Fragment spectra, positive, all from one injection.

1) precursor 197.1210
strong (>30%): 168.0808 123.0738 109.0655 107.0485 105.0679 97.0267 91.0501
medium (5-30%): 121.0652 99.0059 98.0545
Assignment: No confident formula. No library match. It comes off at 2434 s.

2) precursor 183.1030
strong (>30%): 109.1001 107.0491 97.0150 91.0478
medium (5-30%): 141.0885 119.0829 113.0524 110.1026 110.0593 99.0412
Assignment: Precursor loses C2H2O3 to 109.1001. Peaks explained: 109.1001 C8H13+, 107.0491 C7H7O+. Ion C10H15O3+, likely [M+H]+ of C10H14O3; structure open. Some main peaks are unassigned, so the spectrum may be mixed. It comes off at 2634 s.

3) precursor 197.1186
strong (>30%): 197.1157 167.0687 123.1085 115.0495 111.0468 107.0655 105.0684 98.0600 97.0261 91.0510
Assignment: Fragments: 167.0687 C9H11O3+, 105.0684 C8H9+. The ion is C11H17O3+. Some main peaks are unassigned, so the spectrum may be mixed. It comes off at 2445 s.

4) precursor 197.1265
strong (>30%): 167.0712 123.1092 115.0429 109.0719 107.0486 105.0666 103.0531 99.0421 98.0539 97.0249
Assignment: No confident formula. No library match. It comes off at 2495 s.

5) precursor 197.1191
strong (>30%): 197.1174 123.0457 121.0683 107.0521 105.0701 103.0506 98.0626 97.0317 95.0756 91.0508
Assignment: Tentative composition C11H17O3+. This scan alone may not settle the call. Some main peaks are unassigned, so the spectrum may be mixed. It comes off at 2529 s.

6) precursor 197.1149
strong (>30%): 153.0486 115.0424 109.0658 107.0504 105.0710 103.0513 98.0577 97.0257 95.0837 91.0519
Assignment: No confident formula. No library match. It comes off at 2447 s.

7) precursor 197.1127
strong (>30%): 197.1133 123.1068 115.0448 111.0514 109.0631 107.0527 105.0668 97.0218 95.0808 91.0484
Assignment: No confident formula. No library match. It comes off at 2468 s.

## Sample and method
Sample origin: Bacteria (unidentified marine isolate)
Mass spectrometer: micrOTOF-Q II
Sample: insecticidal activity class: C; extract: ethyl acetate; material: bacterial culture extract; medium: A1 liquid medium; method: C18 reverse phase, ESI positive, micrOTOF-Q II
Title: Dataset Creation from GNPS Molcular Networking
